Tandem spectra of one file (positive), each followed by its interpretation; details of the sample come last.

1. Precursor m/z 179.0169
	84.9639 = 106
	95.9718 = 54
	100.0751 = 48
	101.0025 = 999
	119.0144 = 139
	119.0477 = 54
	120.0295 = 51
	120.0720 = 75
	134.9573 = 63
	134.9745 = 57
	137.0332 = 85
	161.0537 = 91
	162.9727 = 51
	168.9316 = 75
Ion formula C4H12NaO2S2+; adduct and structure open. This scan alone may not settle the call. It comes off at 2.8 min.

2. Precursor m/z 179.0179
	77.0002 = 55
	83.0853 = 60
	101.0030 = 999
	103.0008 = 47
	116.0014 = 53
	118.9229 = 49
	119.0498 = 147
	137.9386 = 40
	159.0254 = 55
Tentative composition C4H12NaO2S2+. This scan alone may not settle the call. It comes off at 2.6 min.

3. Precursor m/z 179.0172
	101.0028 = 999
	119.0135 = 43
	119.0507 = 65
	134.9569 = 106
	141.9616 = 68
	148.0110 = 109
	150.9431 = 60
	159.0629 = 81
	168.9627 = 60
Tentative composition C4H12NaO2S2+. This scan alone may not settle the call. It comes off at 2.7 min.

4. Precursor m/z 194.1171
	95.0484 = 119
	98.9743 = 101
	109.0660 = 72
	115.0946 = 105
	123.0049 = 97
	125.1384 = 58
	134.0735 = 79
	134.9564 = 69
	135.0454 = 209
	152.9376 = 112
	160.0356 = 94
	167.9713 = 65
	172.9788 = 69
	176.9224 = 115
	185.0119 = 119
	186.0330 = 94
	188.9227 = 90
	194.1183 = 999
Tentative composition C11H16NO2+. This scan alone may not settle the call. It comes off at 2.5 min.

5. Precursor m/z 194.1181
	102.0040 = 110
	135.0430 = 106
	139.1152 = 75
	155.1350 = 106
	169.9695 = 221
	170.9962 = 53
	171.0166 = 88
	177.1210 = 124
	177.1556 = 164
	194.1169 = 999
Tentative composition C11H16NO2+. This scan alone may not settle the call. It comes off at 2.6 min.

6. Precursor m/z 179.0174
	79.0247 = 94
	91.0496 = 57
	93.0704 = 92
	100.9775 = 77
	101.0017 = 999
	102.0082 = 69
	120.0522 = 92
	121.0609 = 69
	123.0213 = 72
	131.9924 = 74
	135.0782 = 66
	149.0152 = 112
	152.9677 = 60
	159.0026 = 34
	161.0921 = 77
Tentative composition C4H12NaO2S2+. This scan alone may not settle the call. It comes off at 2.6 min.

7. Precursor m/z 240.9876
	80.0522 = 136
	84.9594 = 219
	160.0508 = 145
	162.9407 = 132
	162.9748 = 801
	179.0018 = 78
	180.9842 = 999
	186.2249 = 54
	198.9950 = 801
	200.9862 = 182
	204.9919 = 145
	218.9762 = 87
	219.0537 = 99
Likely inorganic or metal-containing ion. It comes off at 3.0 min.

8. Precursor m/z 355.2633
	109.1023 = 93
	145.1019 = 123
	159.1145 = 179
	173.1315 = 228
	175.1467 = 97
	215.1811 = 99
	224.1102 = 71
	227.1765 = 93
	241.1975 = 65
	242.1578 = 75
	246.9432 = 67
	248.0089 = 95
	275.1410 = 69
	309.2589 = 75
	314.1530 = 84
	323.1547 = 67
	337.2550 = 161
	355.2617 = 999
Fragment formulas: 175.1467 C13H19+, 173.1315 C13H17+. Tentative composition C24H35O2+. It comes off at 2.9 min.

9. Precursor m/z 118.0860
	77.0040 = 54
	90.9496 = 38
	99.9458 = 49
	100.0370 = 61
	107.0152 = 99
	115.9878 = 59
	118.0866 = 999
Tentative composition C5H12NO2+. It comes off at 2.4 min.

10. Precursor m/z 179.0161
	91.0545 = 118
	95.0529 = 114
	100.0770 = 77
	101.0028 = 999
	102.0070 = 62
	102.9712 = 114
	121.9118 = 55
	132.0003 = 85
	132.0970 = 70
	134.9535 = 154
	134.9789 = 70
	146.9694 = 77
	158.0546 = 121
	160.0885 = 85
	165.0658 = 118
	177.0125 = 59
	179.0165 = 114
Tentative composition C4H12NaO2S2+. This scan alone may not settle the call. It comes off at 2.7 min.

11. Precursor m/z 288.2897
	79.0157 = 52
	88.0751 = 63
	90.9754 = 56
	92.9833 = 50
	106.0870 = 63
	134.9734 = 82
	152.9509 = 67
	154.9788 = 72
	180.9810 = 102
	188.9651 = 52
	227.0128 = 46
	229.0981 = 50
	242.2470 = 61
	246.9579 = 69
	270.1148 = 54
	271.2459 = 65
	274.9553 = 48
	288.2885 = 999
Neutral losses: C2H6O to 242.2470. Assigned ions: 242.2470 C15H32NO+, 106.0870 C4H12NO2+, 88.0751 C4H10NO+. Tentative composition C17H38NO2+. It comes off at 3.1 min.

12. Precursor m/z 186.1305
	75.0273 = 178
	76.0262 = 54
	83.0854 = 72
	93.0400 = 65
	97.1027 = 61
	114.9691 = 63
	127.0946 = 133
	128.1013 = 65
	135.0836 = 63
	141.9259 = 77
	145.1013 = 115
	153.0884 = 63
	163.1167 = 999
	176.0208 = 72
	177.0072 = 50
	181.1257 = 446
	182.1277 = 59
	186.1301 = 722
Low-mass fragments fit 83.0854 C6H11+. No formula scored well. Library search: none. It comes off at 2.7 min.

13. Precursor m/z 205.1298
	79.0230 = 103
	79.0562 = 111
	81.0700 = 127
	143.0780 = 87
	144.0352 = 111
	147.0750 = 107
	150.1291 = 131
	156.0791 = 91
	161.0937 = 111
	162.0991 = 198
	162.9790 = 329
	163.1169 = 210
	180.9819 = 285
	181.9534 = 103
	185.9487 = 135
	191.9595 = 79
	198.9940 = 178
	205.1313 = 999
Tentative composition C10H18N2NaO+. This ion alone may not settle the call. Much of the strong signal is not assigned to this ion. It comes off at 2.6 min.

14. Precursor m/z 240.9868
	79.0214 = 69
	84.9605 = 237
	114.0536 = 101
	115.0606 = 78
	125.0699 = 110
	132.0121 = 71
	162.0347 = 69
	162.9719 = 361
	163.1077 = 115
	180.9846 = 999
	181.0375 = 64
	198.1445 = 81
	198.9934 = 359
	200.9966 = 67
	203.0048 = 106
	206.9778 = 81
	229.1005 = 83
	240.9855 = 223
Likely inorganic or metal-containing ion. This scan alone may not settle the call. It comes off at 2.4 min.

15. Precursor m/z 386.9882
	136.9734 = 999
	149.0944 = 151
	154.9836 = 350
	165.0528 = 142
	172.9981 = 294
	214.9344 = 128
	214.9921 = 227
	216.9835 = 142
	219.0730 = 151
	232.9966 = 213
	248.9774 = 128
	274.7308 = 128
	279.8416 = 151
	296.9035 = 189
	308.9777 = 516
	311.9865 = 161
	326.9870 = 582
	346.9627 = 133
[M+H]+ of C11H10Cl2F2N4O3S; best candidate, uncertain: Sulfentrazone, Cc1nn(-c2cc(NS(C)(=O)=O)c(Cl)cc2Cl)c(=O)n1C(F)F. It comes off at 2.7 min.
Ranked candidates for C11H10Cl2F2N4O3S [M+H]+: Sulfentrazone, Cc1nn(-c2cc(NS(C)(=O)=O)c(Cl)cc2Cl)c(=O)n1C(F)F (0.58); other (0.42)

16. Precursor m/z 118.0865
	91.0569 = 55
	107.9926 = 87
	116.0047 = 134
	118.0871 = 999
Ion formula C5H12NO2+; adduct and structure open. This scan alone may not settle the call. It comes off at 2.9 min.

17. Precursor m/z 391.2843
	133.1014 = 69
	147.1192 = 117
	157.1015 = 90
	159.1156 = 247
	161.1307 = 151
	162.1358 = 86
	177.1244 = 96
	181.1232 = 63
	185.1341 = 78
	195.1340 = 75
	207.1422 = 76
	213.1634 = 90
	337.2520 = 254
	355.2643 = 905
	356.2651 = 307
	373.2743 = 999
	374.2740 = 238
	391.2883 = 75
Neutral losses: H2O to 373.2743, 2 H2O to 355.2643, 3 H2O to 337.2520. Ion formula C24H39O4+; adduct and structure open. This scan alone may not settle the call. It comes off at 2.9 min.

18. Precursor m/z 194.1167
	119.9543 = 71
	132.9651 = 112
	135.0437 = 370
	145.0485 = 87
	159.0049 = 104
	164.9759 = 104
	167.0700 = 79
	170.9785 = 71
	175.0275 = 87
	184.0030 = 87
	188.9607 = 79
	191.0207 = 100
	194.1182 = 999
Neutral losses: C3H9N to 135.0437. Tentative composition C11H16NO2+. It comes off at 2.7 min.

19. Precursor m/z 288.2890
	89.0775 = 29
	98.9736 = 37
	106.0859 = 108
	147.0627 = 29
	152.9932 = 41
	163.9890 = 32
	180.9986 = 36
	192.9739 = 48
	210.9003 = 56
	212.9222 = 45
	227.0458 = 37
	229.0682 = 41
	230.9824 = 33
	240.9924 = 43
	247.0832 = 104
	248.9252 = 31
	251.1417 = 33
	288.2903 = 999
Ion formula C17H38NO2+; adduct and structure open. It comes off at 3.2 min.

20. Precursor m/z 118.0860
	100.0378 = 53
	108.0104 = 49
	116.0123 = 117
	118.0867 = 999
Ion formula C5H12NO2+; adduct and structure open. It comes off at 2.6 min.

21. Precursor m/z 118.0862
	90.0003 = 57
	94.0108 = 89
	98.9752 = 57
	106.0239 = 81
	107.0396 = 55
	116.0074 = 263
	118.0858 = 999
Ion formula C5H12NO2+; adduct and structure open. It comes off at 3.0 min.

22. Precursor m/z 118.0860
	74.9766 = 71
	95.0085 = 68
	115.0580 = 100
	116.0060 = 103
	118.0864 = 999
Ion formula C5H12NO2+; adduct and structure open. It comes off at 2.9 min.

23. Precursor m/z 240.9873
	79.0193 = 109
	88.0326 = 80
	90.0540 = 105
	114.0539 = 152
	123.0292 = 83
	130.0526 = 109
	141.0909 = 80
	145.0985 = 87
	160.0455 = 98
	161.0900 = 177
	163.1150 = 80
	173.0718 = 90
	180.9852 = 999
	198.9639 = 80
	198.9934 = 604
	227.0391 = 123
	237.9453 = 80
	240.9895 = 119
Likely inorganic or metal-containing ion. This scan alone may not settle the call. It comes off at 2.4 min.

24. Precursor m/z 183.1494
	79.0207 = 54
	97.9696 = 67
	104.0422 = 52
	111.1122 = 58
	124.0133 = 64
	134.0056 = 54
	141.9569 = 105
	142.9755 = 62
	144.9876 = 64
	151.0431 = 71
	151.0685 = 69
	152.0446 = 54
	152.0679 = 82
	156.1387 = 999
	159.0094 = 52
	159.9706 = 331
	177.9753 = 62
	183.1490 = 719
Neutral losses: HCN to 156.1387. Likely formula C10H18N2O ([M+H]+, ion C10H19N2O+). This scan alone may not settle the call. It comes off at 2.5 min.

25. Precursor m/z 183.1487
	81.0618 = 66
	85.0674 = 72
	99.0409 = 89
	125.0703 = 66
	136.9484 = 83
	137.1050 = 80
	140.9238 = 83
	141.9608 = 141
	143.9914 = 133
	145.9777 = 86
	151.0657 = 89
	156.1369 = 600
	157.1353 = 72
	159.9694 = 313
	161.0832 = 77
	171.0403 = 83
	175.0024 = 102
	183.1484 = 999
Neutral losses: HCN to 156.1369. Ion formula C10H19N2O+; adduct and structure open. This scan alone may not settle the call. It comes off at 2.6 min.

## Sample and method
Source: Mus musculus
Acquired on: maXis
Health: autism spectrum disorder model
Project: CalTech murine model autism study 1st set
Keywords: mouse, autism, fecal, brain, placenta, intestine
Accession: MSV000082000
